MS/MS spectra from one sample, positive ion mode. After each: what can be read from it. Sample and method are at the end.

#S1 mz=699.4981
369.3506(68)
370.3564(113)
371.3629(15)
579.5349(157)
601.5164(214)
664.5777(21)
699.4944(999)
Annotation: Likely the lipid PA 34:0 (C37H73O8P, [M+Na]+). Eluted at 8.7 min.
Peaks: m/z 699.4944 C37H73NaO8P+ (precursor) | m/z 601.5164 C37H70NaO4+ (loss of H3PO4) | m/z 579.5349 C35H72NaO4+

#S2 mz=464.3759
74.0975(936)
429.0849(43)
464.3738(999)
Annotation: Best ion formula, uncertain: C28H50NO4+. Eluted at 9.0 min.
Peaks: m/z 464.3738 C28H50NO4+ (precursor) | m/z 74.0975 C4H12N+

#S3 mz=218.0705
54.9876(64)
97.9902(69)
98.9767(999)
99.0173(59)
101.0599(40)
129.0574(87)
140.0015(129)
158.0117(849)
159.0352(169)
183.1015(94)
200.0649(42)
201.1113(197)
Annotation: Reads as calcium adduct ion (CaC7H16NO4+). Eluted at 9.0 min.

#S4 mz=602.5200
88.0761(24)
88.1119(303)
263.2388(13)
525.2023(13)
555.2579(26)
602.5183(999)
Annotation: Fragments with one fitting formula: 88.1119 C5H14N+, 88.0761 C4H10NO+. Formula: undetermined. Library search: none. Eluted at 9.0 min.

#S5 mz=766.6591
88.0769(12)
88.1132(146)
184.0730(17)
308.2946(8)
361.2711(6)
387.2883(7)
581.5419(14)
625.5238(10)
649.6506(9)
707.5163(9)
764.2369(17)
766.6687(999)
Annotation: Fragments with one fitting formula: 88.1132 C5H14N+, 88.0769 C4H10NO+. Formula: undetermined. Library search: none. Eluted at 8.7 min.

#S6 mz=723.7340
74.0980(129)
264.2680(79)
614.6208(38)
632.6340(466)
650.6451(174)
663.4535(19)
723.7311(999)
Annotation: Tentative formulas, best first: C46H95N2O3+ (44% of fragment height). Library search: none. Eluted at 8.9 min.

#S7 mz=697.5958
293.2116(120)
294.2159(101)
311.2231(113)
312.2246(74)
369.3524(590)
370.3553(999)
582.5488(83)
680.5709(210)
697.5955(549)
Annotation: Best ion formula, uncertain: C45H78NO4+. What was isolated is the M+1 isotope of that ion. Eluted at 8.7 min.

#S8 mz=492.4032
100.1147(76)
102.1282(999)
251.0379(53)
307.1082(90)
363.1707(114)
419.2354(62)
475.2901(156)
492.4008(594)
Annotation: Fragments with one fitting formula: 102.1282 C6H16N+. Tentative formulas, best first: C30H54NO4+ (42% of fragment height). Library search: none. Eluted at 9.0 min.

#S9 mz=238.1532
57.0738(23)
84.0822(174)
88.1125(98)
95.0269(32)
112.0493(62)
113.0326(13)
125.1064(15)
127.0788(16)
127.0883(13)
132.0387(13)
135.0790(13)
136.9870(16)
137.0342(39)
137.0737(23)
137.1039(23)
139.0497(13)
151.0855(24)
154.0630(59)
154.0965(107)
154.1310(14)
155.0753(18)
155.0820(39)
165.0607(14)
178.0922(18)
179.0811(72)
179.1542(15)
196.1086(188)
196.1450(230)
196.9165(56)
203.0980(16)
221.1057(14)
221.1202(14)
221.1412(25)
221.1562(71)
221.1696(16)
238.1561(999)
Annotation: Fragments with one fitting formula: 88.1125 C5H14N+, 84.0822 C5H10N+. Possible markers: 84.0822 (lysine or pipecolate immonium). Formula: undetermined. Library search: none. Eluted at 8.7 min.

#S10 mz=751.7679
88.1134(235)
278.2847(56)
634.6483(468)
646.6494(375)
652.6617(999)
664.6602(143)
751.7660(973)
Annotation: Fragments with one fitting formula: 88.1134 C5H14N+. Tentative formulas, best first: C48H99N2O3+ (76% of fragment height). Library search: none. Eluted at 9.0 min.

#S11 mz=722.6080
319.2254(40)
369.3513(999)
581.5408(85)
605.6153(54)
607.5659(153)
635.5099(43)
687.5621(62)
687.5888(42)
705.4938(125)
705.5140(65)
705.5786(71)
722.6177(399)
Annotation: Likely the lipid CE 20:4;O2 (C47H76O4, [M+NH4]+). Eluted at 8.7 min.
Peaks: m/z 705.5786 C47H77O4+ (loss of NH3) | m/z 607.5659 C39H75O4+ | m/z 369.3513 C27H45+ | m/z 319.2254 C20H31O3+

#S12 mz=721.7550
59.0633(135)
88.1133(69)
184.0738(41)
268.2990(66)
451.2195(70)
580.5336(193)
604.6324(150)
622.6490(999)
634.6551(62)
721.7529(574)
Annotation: Fragments with one fitting formula: 88.1133 C5H14N+. Tentative formulas, best first: C47H97N2O2+ (46% of fragment height). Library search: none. Eluted at 9.0 min.

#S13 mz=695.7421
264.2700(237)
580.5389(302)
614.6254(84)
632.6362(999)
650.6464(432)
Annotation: Reads as inorganic or metal-containing ion. Eluted at 8.8 min.

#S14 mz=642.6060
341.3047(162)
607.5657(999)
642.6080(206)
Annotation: Best ion formula, uncertain: C39H80NO5+. Eluted at 8.8 min.
Peaks: m/z 642.6080 C39H80NO5+ (precursor) | m/z 607.5657 C39H75O4+ (loss of H2O + NH3) | m/z 341.3047 C21H41O3+

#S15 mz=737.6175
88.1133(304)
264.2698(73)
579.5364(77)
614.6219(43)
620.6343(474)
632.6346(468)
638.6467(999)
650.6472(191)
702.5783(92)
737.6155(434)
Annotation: Best ion formula, uncertain: C47H81N2O4+. Another ion of the same compound would help confirm this. Eluted at 8.8 min.

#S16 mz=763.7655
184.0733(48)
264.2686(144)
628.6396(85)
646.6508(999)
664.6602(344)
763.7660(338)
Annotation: C49H99N2O3+; most likely C49H95NO3 as [M+NH4]+. No structure assigned. Eluted at 9.0 min.
Peaks: m/z 763.7660 C49H99N2O3+ (precursor) | m/z 664.6602 C43H86NO3+ (loss of C6H13N) | m/z 646.6508 C43H84NO2+ | m/z 264.2686 C18H34N+

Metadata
Source: Homo sapiens
This injection: treatment: rest; method: reversed-phase LC-MS, positive mode, QTOF; clinical group: scleroderma with PAH; material: plasma
Dataset: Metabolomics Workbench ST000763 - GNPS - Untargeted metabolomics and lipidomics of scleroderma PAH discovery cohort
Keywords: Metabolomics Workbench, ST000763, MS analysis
